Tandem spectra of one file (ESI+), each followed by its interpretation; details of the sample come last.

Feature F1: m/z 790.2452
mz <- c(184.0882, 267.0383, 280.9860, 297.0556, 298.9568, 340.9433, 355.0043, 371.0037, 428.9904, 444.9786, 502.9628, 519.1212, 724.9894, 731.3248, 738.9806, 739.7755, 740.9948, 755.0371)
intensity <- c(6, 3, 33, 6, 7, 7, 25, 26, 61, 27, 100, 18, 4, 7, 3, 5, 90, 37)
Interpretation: Reads as siloxane background ion. A better scan would help confirm this. tR 1028 s.

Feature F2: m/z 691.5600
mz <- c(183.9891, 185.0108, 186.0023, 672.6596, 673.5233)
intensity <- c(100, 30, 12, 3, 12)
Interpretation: Reads as inorganic or metal-containing ion. A better scan would help confirm this. tR 1030 s.

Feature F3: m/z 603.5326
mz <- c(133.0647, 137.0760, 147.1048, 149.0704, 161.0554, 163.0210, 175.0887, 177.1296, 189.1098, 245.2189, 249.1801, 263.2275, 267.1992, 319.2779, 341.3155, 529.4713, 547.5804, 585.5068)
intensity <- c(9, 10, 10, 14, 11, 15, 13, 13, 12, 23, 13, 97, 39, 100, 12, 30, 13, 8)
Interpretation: Best ion formula, uncertain: C39H71O4+. Much of the strong signal is not assigned to this ion. tR 1033 s.

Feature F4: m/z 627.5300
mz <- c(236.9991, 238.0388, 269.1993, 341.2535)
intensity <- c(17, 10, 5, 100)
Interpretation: Best ion formula, uncertain: C41H71O4+. A better scan would help confirm this. Much of the strong signal is not assigned to this ion. tR 1034 s.

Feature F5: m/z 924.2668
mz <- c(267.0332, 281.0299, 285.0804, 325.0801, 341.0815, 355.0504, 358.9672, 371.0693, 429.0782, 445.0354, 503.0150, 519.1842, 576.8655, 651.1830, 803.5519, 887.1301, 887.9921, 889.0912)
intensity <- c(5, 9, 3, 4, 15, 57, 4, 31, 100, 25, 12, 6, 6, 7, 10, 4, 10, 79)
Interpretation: Reads as siloxane background ion. A better scan would help confirm this. tR 1045 s.

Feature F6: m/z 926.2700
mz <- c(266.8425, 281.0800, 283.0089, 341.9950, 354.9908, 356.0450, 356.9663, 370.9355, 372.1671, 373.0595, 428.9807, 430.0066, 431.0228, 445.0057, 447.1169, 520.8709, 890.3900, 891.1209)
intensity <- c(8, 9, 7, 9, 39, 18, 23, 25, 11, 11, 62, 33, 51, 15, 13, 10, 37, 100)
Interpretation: Reads as siloxane background ion. A better scan would help confirm this. tR 1046 s.

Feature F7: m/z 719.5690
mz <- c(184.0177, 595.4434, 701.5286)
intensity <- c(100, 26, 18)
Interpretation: Best ion formula, uncertain: C39H80N2O7P+. A better scan would help confirm this. tR 1050 s.

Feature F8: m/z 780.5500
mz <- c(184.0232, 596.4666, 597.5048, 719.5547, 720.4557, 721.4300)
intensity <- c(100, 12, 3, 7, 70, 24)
annotation <- c("C7H6NO5+", NA, NA, NA, NA, NA)
Interpretation: Likely the lipid PC 36:5 (C44H78NO8P, [M+H]+). tR 1054 s.

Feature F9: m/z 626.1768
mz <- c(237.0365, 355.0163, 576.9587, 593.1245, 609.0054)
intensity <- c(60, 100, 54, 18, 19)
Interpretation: Reads as siloxane background ion. A better scan would help confirm this. tR 1058 s.

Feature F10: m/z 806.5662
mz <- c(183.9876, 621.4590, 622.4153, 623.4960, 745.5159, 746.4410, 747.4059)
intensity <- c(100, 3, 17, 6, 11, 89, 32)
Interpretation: Best ion formula, uncertain: C46H81NO8P+. Much of the strong signal is not assigned to this ion. tR 1068 s.

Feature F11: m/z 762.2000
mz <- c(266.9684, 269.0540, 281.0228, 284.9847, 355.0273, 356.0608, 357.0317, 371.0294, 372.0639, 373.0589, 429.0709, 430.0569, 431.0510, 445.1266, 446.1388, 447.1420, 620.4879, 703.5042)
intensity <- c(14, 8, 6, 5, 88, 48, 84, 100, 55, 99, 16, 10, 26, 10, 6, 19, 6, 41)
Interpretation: Reads as siloxane background ion. A better scan would help confirm this. tR 1068 s.

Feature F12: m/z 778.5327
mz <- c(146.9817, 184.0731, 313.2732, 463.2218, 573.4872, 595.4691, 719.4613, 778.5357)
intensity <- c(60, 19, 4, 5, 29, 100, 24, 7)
annotation <- c("C2H5NaO4P+", NA, "C19H37O3+", "C23H37NaO6P+", "C37H65O4+", NA, "C39H69NaO8P+", "precursor")
Interpretation: Best ion formula, uncertain: C42H78NNaO8P+. Class: Glycerophospholipids. tR 1076 s.

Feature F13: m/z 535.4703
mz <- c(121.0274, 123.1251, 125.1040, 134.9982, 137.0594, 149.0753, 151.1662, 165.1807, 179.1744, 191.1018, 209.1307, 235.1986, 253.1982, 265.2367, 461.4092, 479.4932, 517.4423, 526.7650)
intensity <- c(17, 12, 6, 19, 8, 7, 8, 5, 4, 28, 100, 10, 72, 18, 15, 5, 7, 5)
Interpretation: Ion formula C34H63O4+; adduct and structure open. A better scan would help confirm this. tR 1078 s.

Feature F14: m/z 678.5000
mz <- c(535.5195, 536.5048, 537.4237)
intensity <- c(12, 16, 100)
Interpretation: Reads as inorganic or metal-containing ion. A better scan would help confirm this. tR 1082 s.

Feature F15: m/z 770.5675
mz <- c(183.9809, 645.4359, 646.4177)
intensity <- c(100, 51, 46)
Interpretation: Best ion formula, uncertain: C43H81NO8P+. A better scan would help confirm this. tR 1087 s.

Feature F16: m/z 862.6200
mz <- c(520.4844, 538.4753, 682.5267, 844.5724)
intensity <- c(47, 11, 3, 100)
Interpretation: Ion formula C46H88NO13+; adduct and structure open. A better scan would help confirm this. Much of the strong signal is not assigned to this ion. tR 1096 s.

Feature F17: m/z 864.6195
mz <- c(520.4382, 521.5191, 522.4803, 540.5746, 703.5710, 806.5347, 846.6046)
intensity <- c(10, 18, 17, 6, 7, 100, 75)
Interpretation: Best ion formula, uncertain: C46H88NO13+. What was isolated is the M+2 isotope of that ion. tR 1097 s.

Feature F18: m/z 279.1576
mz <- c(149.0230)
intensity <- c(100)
annotation <- c("C8H5O3+")
Interpretation: Ion C16H23O4+, likely [M+H]+ of C16H22O4; structure open. Class: Benzene and substituted derivatives. tR 1100 s.
Structure candidates for C16H22O4 [M+H]+, most likely first: Dibutyl phthalate, CCCCOC(=O)c1ccccc1C(=O)OCCCC, p=0.27 | Diisobutyl phthalate, CC(C)COC(=O)c1ccccc1C(=O)OCC(C)C, p=0.07 | Octyl hydrogen phthalate, CCCCCCCCOC(=O)c1ccccc1C(=O)O, p=0.06 | other, p=0.60

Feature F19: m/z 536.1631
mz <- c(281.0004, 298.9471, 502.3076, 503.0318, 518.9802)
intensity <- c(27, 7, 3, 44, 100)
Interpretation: Reads as siloxane background ion. A better scan would help confirm this. tR 1104 s.

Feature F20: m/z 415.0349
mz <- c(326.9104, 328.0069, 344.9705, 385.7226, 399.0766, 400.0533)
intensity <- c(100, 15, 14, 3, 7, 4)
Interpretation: Reads as inorganic or metal-containing ion. A better scan would help confirm this. tR 1110 s.

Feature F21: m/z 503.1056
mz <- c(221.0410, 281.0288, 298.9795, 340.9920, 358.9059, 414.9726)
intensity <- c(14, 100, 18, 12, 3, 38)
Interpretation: Reads as siloxane background ion. A better scan would help confirm this. tR 1112 s.

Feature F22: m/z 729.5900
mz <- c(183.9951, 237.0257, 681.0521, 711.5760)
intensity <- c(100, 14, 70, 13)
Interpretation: Best ion formula, uncertain: C41H82N2O6P+. A better scan would help confirm this. tR 1114 s.

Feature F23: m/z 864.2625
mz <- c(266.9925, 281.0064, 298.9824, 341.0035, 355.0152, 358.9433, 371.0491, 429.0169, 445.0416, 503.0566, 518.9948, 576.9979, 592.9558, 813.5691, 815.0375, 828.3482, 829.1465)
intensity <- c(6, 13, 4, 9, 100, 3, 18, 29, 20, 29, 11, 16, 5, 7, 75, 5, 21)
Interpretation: Reads as siloxane background ion. A better scan would help confirm this. tR 1126 s.

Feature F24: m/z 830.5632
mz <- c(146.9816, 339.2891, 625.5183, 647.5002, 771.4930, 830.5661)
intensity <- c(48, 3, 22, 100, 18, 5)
annotation <- c("C2H5NaO4P+", NA, NA, NA, "C43H73NaO8P+", "precursor")
Interpretation: Ion C46H82NNaO8P+, likely [M+Na]+ of C46H82NO8P; structure open. tR 1130 s.

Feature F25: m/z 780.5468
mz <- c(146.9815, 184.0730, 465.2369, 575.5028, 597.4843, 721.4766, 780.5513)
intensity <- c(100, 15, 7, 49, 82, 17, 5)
annotation <- c("C2H5NaO4P+", NA, "C23H39NaO6P+", "C37H67O4+", NA, "C39H71NaO8P+", "precursor")
Interpretation: Ion C42H80NNaO8P+, likely [M+Na]+ of C42H80NO8P; structure open. Class: Glycerophospholipids. tR 1144 s.

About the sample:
Sample origin: Homo sapiens
Instrument: LTQ Velos ETD
Method: LC-MS/MS lipidomics positive mode
Clinical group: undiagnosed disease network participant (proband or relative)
Material: blood plasma
Title: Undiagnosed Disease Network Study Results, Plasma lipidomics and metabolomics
